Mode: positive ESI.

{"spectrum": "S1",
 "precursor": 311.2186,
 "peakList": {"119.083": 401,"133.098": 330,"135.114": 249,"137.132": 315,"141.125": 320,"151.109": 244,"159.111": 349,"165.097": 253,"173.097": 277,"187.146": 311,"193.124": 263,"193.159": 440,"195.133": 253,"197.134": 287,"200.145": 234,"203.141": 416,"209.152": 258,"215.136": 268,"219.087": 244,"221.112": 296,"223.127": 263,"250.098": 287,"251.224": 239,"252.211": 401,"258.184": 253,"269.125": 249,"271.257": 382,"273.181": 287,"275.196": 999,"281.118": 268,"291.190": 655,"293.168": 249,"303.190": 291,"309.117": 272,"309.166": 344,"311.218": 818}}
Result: Losses from the precursor: 2 H2O to 275.196. tR 202 s.

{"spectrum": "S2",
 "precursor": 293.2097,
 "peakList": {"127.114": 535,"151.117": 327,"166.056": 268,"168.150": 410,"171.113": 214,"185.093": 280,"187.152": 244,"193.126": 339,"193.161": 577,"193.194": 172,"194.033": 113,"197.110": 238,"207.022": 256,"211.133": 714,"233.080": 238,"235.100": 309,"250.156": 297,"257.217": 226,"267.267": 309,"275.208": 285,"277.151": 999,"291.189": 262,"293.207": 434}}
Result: Composition C18H29O3+; not identified further. This scan alone may not settle the call. Some main peaks are unassigned, so the spectrum may be mixed. tR 203 s.

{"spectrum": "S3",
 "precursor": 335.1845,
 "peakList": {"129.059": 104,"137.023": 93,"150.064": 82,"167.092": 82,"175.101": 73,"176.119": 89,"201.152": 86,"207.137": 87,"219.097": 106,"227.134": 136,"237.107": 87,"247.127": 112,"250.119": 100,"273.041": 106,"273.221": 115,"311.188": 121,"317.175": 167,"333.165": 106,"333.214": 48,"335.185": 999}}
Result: Ion formula probably C19H27O5+. This scan alone may not settle the call. tR 204 s.

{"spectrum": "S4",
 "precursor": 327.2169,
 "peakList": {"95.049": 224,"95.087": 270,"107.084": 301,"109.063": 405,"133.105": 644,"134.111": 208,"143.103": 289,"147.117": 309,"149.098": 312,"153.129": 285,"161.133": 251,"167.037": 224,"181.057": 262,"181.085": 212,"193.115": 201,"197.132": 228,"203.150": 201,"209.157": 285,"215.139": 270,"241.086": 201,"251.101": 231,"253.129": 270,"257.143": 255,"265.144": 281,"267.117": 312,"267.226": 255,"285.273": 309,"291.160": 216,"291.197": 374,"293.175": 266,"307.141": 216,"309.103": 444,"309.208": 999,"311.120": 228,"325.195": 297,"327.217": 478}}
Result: Ion formula probably C18H31O5+. This scan alone may not settle the call. Some main peaks are unassigned, so the spectrum may be mixed. tR 204 s.

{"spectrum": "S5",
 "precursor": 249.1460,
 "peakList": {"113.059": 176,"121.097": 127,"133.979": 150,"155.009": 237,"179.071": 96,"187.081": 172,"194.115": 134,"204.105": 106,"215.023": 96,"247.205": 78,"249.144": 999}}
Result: Ion formula probably C13H22NaO3+. This scan alone may not settle the call. tR 206 s.

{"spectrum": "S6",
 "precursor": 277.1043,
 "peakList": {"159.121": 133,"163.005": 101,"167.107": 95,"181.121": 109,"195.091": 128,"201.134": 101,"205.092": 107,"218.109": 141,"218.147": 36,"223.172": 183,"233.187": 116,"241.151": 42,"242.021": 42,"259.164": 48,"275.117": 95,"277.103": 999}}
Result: Ion formula probably C13H18NaO5+. This scan alone may not settle the call. tR 207 s.

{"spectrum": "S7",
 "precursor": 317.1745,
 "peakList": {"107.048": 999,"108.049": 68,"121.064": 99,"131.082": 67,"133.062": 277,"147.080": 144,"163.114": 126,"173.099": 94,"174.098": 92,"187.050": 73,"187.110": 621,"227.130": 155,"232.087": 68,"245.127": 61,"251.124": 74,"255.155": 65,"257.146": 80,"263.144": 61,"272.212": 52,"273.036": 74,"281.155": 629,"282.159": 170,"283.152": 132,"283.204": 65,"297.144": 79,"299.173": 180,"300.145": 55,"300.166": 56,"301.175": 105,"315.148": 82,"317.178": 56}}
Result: C19H25O4+; most likely C19H24O4 as [M+H]+. No structure assigned. (p = 0.83). tR 208 s.
Peaks:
281.155 C19H21O2+ (loss of 2 H2O)
263.144 C19H19O+ (loss of 3 H2O)
187.110 C13H15O+ (loss of C6H10O3)
147.080 C10H11O+ (loss of C9H14O3)
121.064 C8H9O+ (loss of C11H16O3)
107.048 C7H7O+

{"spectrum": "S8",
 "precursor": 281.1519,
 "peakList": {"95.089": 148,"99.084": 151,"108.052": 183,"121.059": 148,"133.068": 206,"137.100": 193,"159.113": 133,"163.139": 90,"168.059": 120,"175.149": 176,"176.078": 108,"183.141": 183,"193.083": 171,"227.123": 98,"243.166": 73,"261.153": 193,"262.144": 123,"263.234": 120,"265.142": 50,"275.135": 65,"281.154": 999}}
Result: Ion formula probably C19H21O2+. This scan alone may not settle the call. Some main peaks are unassigned, so the spectrum may be mixed. tR 208 s.

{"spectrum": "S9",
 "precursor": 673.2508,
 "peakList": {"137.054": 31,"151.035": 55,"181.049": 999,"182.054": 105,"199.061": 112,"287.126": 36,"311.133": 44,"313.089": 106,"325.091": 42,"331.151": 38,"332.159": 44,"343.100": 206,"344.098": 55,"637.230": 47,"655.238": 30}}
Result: C34H41O14+; most likely C34H40O14 as [M+H]+. No structure assigned. Class: Tannins. (p = 0.84). tR 209 s.
Peaks:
637.230 C34H37O12+ (loss of 2 H2O)
343.100 C15H19O9+
325.091 C15H17O8+
313.089 C14H17O8+
311.133 C12H23O9+
199.061 C9H11O5+
181.049 C9H9O4+

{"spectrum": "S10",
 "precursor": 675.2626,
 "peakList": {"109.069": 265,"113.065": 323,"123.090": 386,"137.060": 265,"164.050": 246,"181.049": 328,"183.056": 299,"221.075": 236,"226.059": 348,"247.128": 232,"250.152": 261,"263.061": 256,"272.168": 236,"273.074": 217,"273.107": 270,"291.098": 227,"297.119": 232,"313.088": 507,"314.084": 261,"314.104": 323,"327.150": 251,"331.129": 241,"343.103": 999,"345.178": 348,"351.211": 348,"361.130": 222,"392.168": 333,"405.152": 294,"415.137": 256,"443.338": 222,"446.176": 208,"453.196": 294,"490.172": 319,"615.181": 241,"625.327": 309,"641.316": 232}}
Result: Ion formula probably C34H43O14+. This scan alone may not settle the call. tR 212 s.

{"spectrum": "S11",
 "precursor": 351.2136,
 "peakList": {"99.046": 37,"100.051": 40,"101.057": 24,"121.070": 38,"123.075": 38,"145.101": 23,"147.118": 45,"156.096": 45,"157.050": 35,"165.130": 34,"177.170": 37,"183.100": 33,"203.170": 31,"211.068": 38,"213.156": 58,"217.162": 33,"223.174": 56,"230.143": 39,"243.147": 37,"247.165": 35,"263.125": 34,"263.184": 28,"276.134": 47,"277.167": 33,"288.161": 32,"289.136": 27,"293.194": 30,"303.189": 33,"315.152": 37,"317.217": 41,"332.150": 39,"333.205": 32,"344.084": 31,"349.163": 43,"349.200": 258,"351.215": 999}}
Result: Ion formula probably C20H31O5+. This scan alone may not settle the call. tR 213 s.

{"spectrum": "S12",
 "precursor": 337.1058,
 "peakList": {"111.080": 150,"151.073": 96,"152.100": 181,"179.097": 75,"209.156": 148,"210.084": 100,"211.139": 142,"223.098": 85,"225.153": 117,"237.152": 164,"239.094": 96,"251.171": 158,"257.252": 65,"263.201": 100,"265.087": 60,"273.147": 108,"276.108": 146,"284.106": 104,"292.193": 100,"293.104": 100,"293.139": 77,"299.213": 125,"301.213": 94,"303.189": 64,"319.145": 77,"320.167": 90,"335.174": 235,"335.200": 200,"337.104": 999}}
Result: Ion formula probably C18H18NaO5+. Another ion of the same compound would help confirm this. tR 213 s.

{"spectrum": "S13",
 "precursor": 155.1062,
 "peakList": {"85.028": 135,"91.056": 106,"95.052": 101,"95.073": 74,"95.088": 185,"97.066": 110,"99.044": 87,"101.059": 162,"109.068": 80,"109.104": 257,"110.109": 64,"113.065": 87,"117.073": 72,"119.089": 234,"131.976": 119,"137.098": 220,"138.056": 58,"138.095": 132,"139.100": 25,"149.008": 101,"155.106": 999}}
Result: C9H15O2+; most likely C9H14O2 as [M+H]+. No structure assigned. tR 214 s.

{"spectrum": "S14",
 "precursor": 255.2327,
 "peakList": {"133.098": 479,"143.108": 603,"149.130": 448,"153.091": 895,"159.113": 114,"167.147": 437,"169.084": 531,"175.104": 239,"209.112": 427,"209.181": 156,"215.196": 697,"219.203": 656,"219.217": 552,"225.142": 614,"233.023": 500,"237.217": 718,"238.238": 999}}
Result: Composition C16H31O2+; not identified further. This scan alone may not settle the call. Some main peaks are unassigned, so the spectrum may be mixed. tR 214 s.

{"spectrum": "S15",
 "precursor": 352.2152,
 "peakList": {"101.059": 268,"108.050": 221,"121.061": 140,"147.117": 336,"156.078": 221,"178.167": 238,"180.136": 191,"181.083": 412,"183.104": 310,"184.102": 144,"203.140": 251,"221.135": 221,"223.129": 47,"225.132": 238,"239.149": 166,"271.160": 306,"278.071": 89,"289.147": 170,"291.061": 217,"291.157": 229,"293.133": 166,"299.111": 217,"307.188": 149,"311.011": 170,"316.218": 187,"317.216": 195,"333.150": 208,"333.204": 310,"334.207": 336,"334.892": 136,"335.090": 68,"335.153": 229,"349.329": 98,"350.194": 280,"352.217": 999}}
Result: Losses from the precursor: H2O to 334.207. Small ions: 147.117 C11H15+. tR 215 s.

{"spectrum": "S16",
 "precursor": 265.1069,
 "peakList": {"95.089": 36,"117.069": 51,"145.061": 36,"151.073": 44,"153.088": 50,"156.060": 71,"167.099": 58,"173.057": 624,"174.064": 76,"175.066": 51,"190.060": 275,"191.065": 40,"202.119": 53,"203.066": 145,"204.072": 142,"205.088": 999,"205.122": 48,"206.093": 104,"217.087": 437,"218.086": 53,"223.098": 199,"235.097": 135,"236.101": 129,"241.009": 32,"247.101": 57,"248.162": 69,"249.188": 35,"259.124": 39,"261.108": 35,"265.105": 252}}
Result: Composition C14H17O5+; not identified further. This scan alone may not settle the call. tR 218 s.

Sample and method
Organism or sample type: Homo sapiens
MS platform: maXis
Preparation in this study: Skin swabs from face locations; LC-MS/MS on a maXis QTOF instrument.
Material: facial skin swab
Treatment: Colgate facial cleanser
Time: day 1, 24 hours after first use
Title: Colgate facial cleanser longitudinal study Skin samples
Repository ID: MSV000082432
